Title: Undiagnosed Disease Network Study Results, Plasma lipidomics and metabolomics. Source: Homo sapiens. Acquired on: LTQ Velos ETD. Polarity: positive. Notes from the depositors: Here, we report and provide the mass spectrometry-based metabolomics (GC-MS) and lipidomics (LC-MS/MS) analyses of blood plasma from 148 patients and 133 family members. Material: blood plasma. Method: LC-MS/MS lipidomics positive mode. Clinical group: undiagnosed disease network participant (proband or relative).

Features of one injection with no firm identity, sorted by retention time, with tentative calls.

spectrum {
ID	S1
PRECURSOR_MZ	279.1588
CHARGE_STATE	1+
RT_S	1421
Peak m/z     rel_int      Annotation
149.0234     999          C8H5O3+
}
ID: Likely formula C16H22O4 ([M+H]+, ion C16H23O4+). A better scan would help confirm this. Estimated probability 0.79.
Structure candidates for C16H22O4 [M+H]+, most likely first: Dibutyl phthalate, CCCCOC(=O)c1ccccc1C(=O)OCCCC: 0.25 | Diisobutyl phthalate, CC(C)COC(=O)c1ccccc1C(=O)OCC(C)C: 0.06 | Octyl hydrogen phthalate, CCCCCCCCOC(=O)c1ccccc1C(=O)O: 0.05 | something else: 0.64

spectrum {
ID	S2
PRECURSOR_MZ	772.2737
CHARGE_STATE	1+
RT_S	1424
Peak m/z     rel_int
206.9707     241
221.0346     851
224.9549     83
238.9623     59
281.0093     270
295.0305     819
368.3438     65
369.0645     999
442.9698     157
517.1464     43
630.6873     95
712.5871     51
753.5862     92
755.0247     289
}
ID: Reads as siloxane background ion. A better scan would help confirm this. Estimated probability 0.93.

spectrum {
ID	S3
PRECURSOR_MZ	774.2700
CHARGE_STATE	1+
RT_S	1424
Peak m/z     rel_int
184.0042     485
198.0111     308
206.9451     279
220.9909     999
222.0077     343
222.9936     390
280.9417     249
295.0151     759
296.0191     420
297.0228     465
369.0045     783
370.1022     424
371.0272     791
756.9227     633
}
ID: Reads as siloxane background ion. A better scan would help confirm this. Estimated probability 0.93.

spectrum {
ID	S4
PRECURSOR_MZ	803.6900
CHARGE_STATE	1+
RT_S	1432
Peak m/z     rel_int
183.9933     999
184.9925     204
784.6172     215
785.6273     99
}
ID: Best ion formula, uncertain: C46H94N2O6P+. The selected precursor is its M+2 isotope peak.

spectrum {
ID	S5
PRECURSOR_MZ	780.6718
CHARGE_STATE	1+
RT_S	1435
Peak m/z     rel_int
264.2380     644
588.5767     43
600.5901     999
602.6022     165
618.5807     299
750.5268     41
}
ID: The ion is C47H90NO7+. A better scan would help confirm this.

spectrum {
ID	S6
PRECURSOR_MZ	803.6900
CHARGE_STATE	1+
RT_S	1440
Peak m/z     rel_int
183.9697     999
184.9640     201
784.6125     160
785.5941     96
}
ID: Best ion formula, uncertain: C46H94N2O6P+. The selected precursor is its M+2 isotope peak.

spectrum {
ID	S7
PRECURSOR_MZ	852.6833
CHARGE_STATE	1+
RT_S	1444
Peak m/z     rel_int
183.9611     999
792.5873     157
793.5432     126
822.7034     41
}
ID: Best ion formula, uncertain: C50H95NO7P+. A better scan would help confirm this.

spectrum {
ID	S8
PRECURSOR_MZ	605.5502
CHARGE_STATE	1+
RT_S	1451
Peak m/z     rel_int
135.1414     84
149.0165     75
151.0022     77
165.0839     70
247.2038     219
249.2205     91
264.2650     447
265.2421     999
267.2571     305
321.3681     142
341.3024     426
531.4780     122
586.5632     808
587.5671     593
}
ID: Best ion formula, uncertain: C39H73O4+. A better scan would help confirm this. Much of the strong signal is not assigned to this ion.

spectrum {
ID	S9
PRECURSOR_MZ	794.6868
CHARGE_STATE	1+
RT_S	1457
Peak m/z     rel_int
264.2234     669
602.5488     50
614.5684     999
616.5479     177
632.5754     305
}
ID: The ion is C48H92NO7+. A better scan would help confirm this.

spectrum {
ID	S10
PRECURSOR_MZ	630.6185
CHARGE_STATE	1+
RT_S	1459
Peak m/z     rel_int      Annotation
252.2692     127          C17H34N+
264.2688     999          C18H34N+
282.2795     200          C18H36NO+
}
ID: A weak lead: Cer 42:2;O2, C42H81NO3, [M+H-H2O]+. Estimated probability 0.67.

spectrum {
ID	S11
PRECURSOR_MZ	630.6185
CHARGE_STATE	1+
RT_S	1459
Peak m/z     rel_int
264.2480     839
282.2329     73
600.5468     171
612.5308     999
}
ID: The ion is C42H80NO2+. A better scan would help confirm this. Much of the strong signal is not assigned to this ion.

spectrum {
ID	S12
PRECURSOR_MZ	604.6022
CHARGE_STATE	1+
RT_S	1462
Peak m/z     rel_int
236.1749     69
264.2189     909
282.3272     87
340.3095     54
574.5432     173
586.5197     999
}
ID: Best ion formula, uncertain: C40H78NO2+. A better scan would help confirm this. Much of the strong signal is not assigned to this ion.

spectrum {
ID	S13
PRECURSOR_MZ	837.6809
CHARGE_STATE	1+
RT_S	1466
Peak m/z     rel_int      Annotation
146.9820     110          C2H5NaO4P+
654.6168     999
655.6226     51
778.6086     456          C44H86NNaO6P+
837.6823     44           C47H95N2NaO6P+ precursor
}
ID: Likely the lipid SM 42:1;O2 (C47H95N2O6P, [M+Na]+). Estimated probability 0.83.

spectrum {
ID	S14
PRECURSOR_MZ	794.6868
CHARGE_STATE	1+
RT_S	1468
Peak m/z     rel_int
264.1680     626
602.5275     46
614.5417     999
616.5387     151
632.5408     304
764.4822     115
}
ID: The ion is C48H92NO7+. A better scan would help confirm this. Much of the strong signal is not assigned to this ion.

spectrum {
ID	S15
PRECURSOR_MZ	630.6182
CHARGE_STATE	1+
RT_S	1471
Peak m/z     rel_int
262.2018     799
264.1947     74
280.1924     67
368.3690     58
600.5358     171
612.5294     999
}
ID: Best ion formula, uncertain: C42H80NO2+. A better scan would help confirm this. Much of the strong signal is not assigned to this ion.

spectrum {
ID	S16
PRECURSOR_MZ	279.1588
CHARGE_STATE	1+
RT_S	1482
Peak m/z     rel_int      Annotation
149.0235     999          C8H5O3+
}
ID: Likely formula C16H22O4 ([M+H]+, ion C16H23O4+). Estimated probability 0.81.
Structure candidates for C16H22O4 [M+H]+, most likely first: Dibutyl phthalate, CCCCOC(=O)c1ccccc1C(=O)OCCCC: 0.27 | Diisobutyl phthalate, CC(C)COC(=O)c1ccccc1C(=O)OCC(C)C: 0.05 | Octyl hydrogen phthalate, CCCCCCCCOC(=O)c1ccccc1C(=O)O: 0.05 | something else: 0.63

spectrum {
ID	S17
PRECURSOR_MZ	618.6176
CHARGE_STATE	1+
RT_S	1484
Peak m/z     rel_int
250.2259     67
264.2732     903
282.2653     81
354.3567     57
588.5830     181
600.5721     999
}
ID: Reads as inorganic or metal-containing ion. Estimated probability 0.80.

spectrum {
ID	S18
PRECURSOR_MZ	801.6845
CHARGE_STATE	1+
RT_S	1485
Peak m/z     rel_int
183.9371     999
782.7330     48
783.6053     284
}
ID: Best ion formula, uncertain: C46H94N2O6P+. A better scan would help confirm this. Much of the strong signal is not assigned to this ion.

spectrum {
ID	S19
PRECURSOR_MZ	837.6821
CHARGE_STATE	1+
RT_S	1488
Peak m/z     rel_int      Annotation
146.9820     102          C2H5NaO4P+
654.6161     999
655.6224     44
778.6079     450          C44H86NNaO6P+
}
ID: Likely the lipid SM 42:1;O2 (C47H95N2O6P, [M+Na]+). Estimated probability 0.83.

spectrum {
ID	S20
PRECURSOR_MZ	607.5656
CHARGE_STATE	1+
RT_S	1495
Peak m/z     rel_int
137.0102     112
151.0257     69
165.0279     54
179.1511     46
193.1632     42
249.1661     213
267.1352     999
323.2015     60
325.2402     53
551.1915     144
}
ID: The ion is C39H75O4+. A better scan would help confirm this.

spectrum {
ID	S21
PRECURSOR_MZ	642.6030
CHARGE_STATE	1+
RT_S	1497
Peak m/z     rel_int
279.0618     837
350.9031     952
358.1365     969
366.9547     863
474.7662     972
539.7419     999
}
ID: Best ion formula, uncertain: C39H80NO5+.

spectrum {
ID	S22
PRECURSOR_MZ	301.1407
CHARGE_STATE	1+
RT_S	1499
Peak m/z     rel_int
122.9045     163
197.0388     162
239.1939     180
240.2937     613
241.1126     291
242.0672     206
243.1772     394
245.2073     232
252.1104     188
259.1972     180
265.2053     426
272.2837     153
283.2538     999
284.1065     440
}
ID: Best ion formula, uncertain: C16H22NaO4+. A better scan would help confirm this. Much of the strong signal is not assigned to this ion.

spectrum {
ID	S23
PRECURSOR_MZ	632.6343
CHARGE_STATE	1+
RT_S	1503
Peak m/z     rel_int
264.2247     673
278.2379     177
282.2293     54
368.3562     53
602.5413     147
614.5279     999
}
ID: The ion is C42H82NO2+. A better scan would help confirm this. Much of the strong signal is not assigned to this ion.

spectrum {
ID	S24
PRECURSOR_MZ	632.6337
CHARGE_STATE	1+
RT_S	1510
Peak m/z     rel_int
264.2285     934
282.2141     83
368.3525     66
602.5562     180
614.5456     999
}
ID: The ion is C42H82NO2+. A better scan would help confirm this. Much of the strong signal is not assigned to this ion.

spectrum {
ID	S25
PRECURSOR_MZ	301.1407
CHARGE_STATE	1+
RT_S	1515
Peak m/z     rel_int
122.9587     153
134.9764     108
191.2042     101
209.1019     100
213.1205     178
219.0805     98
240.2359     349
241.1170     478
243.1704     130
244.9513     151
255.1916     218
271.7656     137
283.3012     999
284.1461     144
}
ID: Best ion formula, uncertain: C16H22NaO4+. Much of the strong signal is not assigned to this ion.

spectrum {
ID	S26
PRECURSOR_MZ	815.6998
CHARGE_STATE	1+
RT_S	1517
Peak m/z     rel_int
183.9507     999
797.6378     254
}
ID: Best ion formula, uncertain: C47H96N2O6P+. A better scan would help confirm this. Much of the strong signal is not assigned to this ion.

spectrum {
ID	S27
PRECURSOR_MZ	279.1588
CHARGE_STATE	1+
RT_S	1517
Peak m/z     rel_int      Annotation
149.0235     999          C8H5O3+
}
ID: Likely formula C16H22O4 ([M+H]+, ion C16H23O4+). Likely class: Benzene and substituted derivatives. Estimated probability 0.87.
Structure candidates for C16H22O4 [M+H]+, most likely first: Dibutyl phthalate, CCCCOC(=O)c1ccccc1C(=O)OCCCC: 0.27 | Diisobutyl phthalate, CC(C)COC(=O)c1ccccc1C(=O)OCC(C)C: 0.05 | Octyl hydrogen phthalate, CCCCCCCCOC(=O)c1ccccc1C(=O)O: 0.05 | something else: 0.63

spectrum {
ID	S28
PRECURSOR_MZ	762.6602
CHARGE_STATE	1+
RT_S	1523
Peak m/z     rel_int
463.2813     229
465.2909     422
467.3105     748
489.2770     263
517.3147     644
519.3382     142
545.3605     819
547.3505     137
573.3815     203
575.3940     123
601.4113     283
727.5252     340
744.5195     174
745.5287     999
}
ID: The ion is C47H88NO6+. A better scan would help confirm this. Much of the strong signal is not assigned to this ion.

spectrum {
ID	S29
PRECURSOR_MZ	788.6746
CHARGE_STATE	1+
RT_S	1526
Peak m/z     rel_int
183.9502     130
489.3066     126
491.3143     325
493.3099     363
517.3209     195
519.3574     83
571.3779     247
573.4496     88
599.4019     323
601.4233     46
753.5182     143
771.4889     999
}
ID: The ion is C49H90NO6+. A better scan would help confirm this. Much of the strong signal is not assigned to this ion.
